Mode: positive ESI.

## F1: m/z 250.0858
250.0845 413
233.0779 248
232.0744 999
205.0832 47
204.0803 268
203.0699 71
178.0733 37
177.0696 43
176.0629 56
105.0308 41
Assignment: Tentatively 2-Cyano-3,3-diphenylacrylic acid, N#CC(C(=O)O)=C(c1ccccc1)c1ccccc1 (C16H11NO2, [M+H]+). Eluted at 5.2 min.
Chance of each structure for C16H11NO2 [M+H]+: 2-Cyano-3,3-diphenylacrylic acid, N#CC(C(=O)O)=C(c1ccccc1)c1ccccc1 65%; other 35%
Peaks: m/z 250.0845 precursor; m/z 232.0744 C16H10NO+ loss of H2O; m/z 204.0803 C15H10N+ loss of CH2O2; m/z 177.0696 C14H9+ loss of C2H3NO2

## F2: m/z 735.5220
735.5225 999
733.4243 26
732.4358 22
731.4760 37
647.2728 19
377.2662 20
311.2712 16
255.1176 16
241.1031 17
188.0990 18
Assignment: Best ion formula, uncertain: C37H76NaO12+. Another ion of the same compound would help confirm this. Eluted at 5.1 min.

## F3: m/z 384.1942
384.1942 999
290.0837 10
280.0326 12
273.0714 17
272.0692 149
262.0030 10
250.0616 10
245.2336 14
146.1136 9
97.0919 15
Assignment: Tentatively Octocrylene, CCCCC(CC)COC(=O)C(C#N)=C(c1ccccc1)c1ccccc1 (C24H27NO2, [M+Na]+). A better scan would help confirm this. Eluted at 5.2 min.
Chance of each structure for C24H27NO2 [M+Na]+: Octocrylene, CCCCC(CC)COC(=O)C(C#N)=C(c1ccccc1)c1ccccc1 68%; octan-2-yl 2-cyano-3,3-diphenylprop-2-enoate, CCCCCCC(C)OC(=O)C(C#N)=C(c1ccccc1)c1ccccc1 4%; other 28%
Peaks: m/z 384.1942 precursor; m/z 272.0692 C16H11NNaO2+

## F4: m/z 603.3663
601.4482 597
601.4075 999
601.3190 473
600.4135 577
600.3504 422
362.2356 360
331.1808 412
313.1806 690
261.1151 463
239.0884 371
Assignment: Composition C36H52NaO6+; not identified further. A better scan would help confirm this. Eluted at 5.2 min.

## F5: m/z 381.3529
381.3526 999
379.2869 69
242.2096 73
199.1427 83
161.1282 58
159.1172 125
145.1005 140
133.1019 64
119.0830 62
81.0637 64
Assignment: Best ion formula, uncertain: C28H45+. A better scan would help confirm this. Eluted at 5.1 min.

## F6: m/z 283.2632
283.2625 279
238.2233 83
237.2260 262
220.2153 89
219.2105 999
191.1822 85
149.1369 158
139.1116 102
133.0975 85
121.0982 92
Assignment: Likely formula C18H34O2 ([M+H]+, ion C18H35O2+). Eluted at 5.1 min.
Peaks: m/z 283.2625 precursor; m/z 219.2105 C16H27+ loss of C2H8O2; m/z 139.1116 C9H15O+

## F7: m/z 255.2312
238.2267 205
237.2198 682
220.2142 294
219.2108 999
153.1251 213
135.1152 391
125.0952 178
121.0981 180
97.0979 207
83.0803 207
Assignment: Composition C16H31O2+; not identified further. A better scan would help confirm this. Eluted at 5.2 min.
Peaks: m/z 237.2198 C16H29O+ loss of H2O; m/z 219.2108 C16H27+ loss of 2 H2O; m/z 153.1251 C10H17O+; m/z 135.1152 C10H15+; m/z 125.0952 C8H13O+

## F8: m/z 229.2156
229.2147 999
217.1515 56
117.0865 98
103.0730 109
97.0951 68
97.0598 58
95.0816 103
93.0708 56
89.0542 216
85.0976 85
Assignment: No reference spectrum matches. Formula: undetermined. Eluted at 5.1 min.

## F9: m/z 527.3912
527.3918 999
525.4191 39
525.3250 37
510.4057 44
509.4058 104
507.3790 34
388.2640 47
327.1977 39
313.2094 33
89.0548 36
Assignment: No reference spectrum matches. Formula: undetermined. Eluted at 5.1 min.

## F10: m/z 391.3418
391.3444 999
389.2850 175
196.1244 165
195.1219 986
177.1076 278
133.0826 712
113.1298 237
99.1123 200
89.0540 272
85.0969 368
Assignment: Likely formula C22H46O5 ([M+H]+, ion C22H47O5+). Eluted at 5.1 min.

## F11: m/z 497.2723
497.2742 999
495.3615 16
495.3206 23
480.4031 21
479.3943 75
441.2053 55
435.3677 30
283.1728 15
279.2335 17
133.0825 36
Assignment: Composition C24H42NaO9+; not identified further. Another ion of the same compound would help confirm this. Eluted at 5.1 min.

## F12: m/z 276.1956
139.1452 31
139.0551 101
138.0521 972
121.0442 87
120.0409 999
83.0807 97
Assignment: Composition C17H26NO2+; not identified further. Much of the strong signal is not assigned to this ion. Eluted at 5.2 min.

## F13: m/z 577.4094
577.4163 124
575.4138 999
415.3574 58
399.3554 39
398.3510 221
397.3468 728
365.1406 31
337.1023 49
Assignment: Best ion formula, uncertain: C34H57O7+. A better scan would help confirm this. Eluted at 5.1 min.

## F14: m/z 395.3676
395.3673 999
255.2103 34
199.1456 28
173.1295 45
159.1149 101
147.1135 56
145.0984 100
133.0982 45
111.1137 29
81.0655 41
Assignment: Best ion formula, uncertain: C29H47+. A better scan would help confirm this. Eluted at 5.2 min.

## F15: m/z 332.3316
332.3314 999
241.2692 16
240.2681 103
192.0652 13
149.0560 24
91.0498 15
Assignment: [M]+ of C23H42N; probably Benzyl-dimethyl-tetradecylammonium, CCCCCCCCCCCCCC[N+](C)(C)Cc1ccccc1 or a near isomer. Class: Benzene and substituted derivatives. Eluted at 5.1 min.
Chance of each structure: Benzyl-dimethyl-tetradecylammonium, CCCCCCCCCCCCCC[N+](C)(C)Cc1ccccc1 as [M]+ 48%; N-benzylhexadecan-1-amine, CCCCCCCCCCCCCCCCNCc1ccccc1 as [M+H]+ 6%; Piptamine(antibiotic), CCCCCCCCCCCCCCCN(C)Cc1ccccc1 as [M+H]+ 6%; benzyl-dodecyl-diethylazanium, CCCCCCCCCCCC[N+](CC)(CC)Cc1ccccc1 as [M]+ 4%; other 36%
Peaks: m/z 332.3314 precursor; m/z 240.2681 C16H34N+ loss of C7H8

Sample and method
Organism: Homo sapiens
MS platform: maXis
Material: skin
Clinical group: healthy
Data set: DrugMetabolism
